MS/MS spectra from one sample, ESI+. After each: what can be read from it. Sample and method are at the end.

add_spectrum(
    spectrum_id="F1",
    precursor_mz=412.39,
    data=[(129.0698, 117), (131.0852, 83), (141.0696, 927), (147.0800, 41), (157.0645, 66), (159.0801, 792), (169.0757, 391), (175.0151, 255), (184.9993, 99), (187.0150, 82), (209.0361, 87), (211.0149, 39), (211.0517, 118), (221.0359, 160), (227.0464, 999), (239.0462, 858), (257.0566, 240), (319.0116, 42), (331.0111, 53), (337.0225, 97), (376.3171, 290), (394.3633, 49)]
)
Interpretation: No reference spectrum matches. No formula scored well. Fragments with one fitting formula: 141.0696 C11H9+, 131.0852 C10H11+, 129.0698 C10H9+. Eluted at 22.3 min.

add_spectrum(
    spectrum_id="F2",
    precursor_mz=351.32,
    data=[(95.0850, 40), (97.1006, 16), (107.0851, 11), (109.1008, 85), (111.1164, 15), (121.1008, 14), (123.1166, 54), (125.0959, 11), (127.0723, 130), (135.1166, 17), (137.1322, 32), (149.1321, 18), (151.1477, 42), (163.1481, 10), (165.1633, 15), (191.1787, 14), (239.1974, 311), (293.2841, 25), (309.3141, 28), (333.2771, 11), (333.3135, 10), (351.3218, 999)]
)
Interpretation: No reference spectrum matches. No formula scored well. Fragments with one fitting formula: 151.1477 C11H19+, 149.1321 C11H17+, 137.1322 C10H17+, 135.1166 C10H15+, 123.1166 C9H15+, 109.1008 C8H13+, 97.1006 C7H13+, 95.0850 C7H11+. Eluted at 22.6 min.

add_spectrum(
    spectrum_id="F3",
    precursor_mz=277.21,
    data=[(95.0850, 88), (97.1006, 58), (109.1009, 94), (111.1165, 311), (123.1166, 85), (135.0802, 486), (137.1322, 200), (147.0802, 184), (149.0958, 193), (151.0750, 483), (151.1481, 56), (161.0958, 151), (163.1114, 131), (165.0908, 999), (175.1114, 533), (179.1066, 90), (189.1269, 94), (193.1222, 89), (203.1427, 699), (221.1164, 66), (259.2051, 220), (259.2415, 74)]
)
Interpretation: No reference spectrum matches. No formula scored well. Fragments with one fitting formula: 111.1165 C8H15+, 97.1006 C7H13+. Eluted at 21.8 min.

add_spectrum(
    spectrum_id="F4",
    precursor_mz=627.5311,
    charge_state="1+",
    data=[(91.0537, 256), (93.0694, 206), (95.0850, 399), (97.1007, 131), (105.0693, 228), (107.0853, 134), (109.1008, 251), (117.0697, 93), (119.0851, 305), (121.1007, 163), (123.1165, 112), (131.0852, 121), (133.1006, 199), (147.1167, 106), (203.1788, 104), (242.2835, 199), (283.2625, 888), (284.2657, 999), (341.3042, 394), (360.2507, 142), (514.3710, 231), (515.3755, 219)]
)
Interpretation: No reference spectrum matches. No formula scored well. Fragments with one fitting formula: 147.1167 C11H15+, 133.1006 C10H13+, 131.0852 C10H11+, 123.1165 C9H15+, 121.1007 C9H13+, 119.0851 C9H11+, 117.0697 C9H9+, 109.1008 C8H13+, 107.0853 C8H11+, 105.0693 C8H9+, 97.1007 C7H13+, 95.0850 C7H11+, 93.0694 C7H9+, 91.0537 C7H7+. Commonly read as 91.0537 (benzyl or tropylium), though other structures fit. Eluted at 24.4 min.

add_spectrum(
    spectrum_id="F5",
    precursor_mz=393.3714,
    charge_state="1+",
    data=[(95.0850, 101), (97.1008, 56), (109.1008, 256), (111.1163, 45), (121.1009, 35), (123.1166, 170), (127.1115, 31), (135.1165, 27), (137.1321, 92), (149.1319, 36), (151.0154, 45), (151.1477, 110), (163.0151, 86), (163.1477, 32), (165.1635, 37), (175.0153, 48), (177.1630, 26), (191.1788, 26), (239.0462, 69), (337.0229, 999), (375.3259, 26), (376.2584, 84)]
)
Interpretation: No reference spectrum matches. No formula scored well. Fragments with one fitting formula: 151.1477 C11H19+, 137.1321 C10H17+, 123.1166 C9H15+, 109.1008 C8H13+, 97.1008 C7H13+, 95.0850 C7H11+. Eluted at 23.2 min.

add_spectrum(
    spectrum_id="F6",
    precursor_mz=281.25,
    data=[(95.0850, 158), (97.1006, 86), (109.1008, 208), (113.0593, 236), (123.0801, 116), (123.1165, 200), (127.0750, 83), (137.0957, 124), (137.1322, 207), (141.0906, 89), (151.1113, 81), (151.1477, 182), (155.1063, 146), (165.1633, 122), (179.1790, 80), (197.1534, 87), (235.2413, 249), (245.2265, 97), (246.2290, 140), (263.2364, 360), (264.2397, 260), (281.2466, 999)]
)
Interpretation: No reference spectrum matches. No formula scored well. Eluted at 22.2 min.

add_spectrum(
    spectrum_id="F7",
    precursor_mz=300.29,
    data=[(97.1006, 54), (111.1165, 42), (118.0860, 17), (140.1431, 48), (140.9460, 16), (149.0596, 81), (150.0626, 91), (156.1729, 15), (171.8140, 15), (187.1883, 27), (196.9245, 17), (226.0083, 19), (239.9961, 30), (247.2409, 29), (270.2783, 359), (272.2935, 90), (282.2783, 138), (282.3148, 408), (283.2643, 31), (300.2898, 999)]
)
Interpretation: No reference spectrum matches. No formula scored well. Fragments with one fitting formula: 140.1431 C9H18N+, 111.1165 C8H15+, 97.1006 C7H13+. Eluted at 24.2 min.

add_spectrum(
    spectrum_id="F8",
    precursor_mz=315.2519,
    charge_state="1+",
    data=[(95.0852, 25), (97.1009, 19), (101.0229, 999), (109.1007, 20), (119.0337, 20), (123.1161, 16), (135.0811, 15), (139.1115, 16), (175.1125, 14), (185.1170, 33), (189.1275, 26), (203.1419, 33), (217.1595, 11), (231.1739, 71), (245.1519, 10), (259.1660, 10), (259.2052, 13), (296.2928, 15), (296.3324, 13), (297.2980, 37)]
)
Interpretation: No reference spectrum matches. No formula scored well. Fragments with one fitting formula: 101.0229 C4H5O3+. Eluted at 22.6 min.

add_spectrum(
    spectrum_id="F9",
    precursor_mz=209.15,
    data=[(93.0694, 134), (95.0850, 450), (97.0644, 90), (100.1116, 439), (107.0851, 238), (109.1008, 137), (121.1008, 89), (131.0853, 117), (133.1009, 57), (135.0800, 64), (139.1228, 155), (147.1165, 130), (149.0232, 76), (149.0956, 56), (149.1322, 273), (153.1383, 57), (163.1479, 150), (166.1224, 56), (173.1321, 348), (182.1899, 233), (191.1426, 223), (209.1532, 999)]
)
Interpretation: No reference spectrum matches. No formula scored well. Fragments with one fitting formula: 153.1383 C9H17N2+, 149.0956 C10H13O+, 135.0800 C9H11O+, 100.1116 C6H14N+. Eluted at 23.7 min.

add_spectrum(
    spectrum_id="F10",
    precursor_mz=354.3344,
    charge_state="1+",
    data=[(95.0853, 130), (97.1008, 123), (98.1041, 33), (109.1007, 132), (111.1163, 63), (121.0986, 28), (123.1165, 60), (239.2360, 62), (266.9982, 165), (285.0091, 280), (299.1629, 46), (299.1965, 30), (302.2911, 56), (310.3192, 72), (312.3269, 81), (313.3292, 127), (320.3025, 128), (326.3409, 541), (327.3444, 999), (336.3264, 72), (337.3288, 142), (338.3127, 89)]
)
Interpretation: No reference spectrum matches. No formula scored well. Fragments with one fitting formula: 123.1165 C9H15+, 111.1163 C8H15+, 109.1007 C8H13+, 97.1008 C7H13+, 95.0853 C7H11+. Eluted at 24.7 min.

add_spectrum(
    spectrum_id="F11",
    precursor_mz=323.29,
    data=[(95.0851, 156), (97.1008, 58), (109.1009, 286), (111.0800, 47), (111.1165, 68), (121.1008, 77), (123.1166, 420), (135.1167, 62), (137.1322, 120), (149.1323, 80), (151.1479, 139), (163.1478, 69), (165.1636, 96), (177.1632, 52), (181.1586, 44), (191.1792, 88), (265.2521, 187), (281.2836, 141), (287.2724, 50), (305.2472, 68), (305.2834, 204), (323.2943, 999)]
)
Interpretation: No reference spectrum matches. No formula scored well. Fragments with one fitting formula: 123.1166 C9H15+, 121.1008 C9H13+, 111.1165 C8H15+, 111.0800 C7H11O+, 109.1009 C8H13+, 97.1008 C7H13+, 95.0851 C7H11+. Eluted at 21.4 min.

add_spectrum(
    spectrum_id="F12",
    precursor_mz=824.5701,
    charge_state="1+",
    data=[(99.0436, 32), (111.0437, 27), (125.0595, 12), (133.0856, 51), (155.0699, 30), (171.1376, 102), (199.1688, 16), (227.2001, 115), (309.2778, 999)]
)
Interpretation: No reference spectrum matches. No formula scored well. Fragments with one fitting formula: 171.1376 C10H19O2+, 133.0856 C6H13O3+. Eluted at 24.0 min.

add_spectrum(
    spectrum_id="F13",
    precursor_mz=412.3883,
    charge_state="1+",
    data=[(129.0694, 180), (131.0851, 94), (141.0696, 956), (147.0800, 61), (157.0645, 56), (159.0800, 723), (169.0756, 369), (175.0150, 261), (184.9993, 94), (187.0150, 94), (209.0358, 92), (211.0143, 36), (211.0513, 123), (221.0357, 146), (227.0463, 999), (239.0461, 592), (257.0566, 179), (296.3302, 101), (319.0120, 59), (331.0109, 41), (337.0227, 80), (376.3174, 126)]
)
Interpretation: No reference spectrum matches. No formula scored well. Fragments with one fitting formula: 141.0696 C11H9+, 131.0851 C10H11+, 129.0694 C10H9+. Eluted at 23.3 min.

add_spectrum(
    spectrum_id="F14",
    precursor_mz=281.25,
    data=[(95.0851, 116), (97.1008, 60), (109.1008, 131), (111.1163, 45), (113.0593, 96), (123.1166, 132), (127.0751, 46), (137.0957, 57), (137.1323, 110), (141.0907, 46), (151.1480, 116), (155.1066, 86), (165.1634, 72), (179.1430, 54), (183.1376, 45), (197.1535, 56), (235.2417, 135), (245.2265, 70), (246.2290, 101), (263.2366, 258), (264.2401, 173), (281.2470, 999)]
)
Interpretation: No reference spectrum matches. No formula scored well. Eluted at 21.2 min.

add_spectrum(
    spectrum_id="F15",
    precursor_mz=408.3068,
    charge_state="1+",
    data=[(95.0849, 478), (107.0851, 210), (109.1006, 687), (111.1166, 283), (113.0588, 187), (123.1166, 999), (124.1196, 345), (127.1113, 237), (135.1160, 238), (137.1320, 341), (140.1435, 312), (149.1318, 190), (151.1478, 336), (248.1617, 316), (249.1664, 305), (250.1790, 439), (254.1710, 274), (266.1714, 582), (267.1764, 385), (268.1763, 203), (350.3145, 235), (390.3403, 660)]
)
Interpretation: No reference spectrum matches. No formula scored well. Fragments with one fitting formula: 151.1478 C11H19+, 149.1318 C11H17+, 140.1435 C9H18N+, 137.1320 C10H17+, 135.1160 C10H15+, 127.1113 C8H15O+, 123.1166 C9H15+, 111.1166 C8H15+, 109.1006 C8H13+, 107.0851 C8H11+, 95.0849 C7H11+. Eluted at 24.6 min.

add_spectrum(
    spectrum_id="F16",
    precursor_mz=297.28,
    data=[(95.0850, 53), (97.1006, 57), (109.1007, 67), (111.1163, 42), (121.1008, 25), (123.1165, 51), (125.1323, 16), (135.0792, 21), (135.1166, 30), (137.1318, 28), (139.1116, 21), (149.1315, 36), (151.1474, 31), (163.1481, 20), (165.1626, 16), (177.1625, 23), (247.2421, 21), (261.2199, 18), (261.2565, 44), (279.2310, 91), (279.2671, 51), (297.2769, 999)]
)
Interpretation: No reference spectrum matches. No formula scored well. Fragments with one fitting formula: 151.1474 C11H19+, 139.1116 C9H15O+, 137.1318 C10H17+, 125.1323 C9H17+, 123.1165 C9H15+, 111.1163 C8H15+, 109.1007 C8H13+, 97.1006 C7H13+, 95.0850 C7H11+. Eluted at 23.8 min.

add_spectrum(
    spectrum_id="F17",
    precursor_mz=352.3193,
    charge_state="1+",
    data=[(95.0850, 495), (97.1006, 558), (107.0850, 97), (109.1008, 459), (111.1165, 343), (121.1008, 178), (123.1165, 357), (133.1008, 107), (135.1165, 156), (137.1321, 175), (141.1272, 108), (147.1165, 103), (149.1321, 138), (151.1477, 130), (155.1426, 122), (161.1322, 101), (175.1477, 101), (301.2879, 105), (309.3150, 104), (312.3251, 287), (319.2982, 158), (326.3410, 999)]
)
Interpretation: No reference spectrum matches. No formula scored well. Fragments with one fitting formula: 155.1426 C10H19O+, 151.1477 C11H19+, 149.1321 C11H17+, 147.1165 C11H15+, 141.1272 C9H17O+, 137.1321 C10H17+, 135.1165 C10H15+, 133.1008 C10H13+, 123.1165 C9H15+, 121.1008 C9H13+, 111.1165 C8H15+, 109.1008 C8H13+, 107.0850 C8H11+, 97.1006 C7H13+, 95.0850 C7H11+. Eluted at 22.2 min.

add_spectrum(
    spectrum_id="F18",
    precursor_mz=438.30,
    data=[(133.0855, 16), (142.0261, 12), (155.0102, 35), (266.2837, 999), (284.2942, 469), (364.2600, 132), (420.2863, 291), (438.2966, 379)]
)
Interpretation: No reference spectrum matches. No formula scored well. Eluted at 21.9 min.

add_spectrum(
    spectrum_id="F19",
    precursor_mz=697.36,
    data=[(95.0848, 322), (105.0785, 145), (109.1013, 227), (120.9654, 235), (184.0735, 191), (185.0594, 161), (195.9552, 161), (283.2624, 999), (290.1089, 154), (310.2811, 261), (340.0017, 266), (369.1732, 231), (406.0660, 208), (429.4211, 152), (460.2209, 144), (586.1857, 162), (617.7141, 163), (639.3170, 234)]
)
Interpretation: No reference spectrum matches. No formula scored well. Fragments with one fitting formula: 109.1013 C8H13+, 95.0848 C7H11+. Eluted at 22.4 min.

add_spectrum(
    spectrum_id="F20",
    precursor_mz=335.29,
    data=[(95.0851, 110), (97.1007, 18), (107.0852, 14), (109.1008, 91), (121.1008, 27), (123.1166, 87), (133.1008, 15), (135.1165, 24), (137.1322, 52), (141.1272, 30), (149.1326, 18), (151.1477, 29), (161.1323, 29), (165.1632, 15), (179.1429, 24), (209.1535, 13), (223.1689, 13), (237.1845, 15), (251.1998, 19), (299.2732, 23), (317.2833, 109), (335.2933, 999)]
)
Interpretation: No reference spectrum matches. No formula scored well. Fragments with one fitting formula: 141.1272 C9H17O+, 135.1165 C10H15+, 133.1008 C10H13+, 123.1166 C9H15+, 121.1008 C9H13+, 109.1008 C8H13+, 107.0852 C8H11+, 97.1007 C7H13+, 95.0851 C7H11+. Eluted at 21.5 min.

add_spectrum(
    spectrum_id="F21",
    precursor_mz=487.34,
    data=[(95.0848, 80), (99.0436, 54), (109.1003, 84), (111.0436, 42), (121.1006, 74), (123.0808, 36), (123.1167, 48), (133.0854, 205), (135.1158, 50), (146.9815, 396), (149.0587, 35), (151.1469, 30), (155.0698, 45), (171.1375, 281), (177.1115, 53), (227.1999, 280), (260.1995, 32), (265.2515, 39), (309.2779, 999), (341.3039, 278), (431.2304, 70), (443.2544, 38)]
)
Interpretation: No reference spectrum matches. No formula scored well. Fragments with one fitting formula: 171.1375 C10H19O2+, 133.0854 C6H13O3+, 121.1006 C9H13+, 109.1003 C8H13+, 99.0436 C5H7O2+, 95.0848 C7H11+. Commonly read as 133.0854 (polyethylene glycol unit), though other structures fit. Eluted at 23.4 min.

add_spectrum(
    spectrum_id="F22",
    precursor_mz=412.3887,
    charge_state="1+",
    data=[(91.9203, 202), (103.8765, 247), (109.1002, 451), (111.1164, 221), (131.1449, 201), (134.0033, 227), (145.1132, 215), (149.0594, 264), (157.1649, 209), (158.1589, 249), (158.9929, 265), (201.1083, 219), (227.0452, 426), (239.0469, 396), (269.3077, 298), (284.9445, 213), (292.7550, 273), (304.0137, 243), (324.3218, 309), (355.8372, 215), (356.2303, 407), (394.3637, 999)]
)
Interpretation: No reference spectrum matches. No formula scored well. Fragments with one fitting formula: 111.1164 C8H15+, 109.1002 C8H13+. Eluted at 24.5 min.

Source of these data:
Organism or sample type: Homo sapiens
Mass spectrometer: LTQ Orbitrap Velos
Treatment: icMERS-CoV infection
Extract: MPLEx chloroform phase (lipids)
Time: 12 h
Material: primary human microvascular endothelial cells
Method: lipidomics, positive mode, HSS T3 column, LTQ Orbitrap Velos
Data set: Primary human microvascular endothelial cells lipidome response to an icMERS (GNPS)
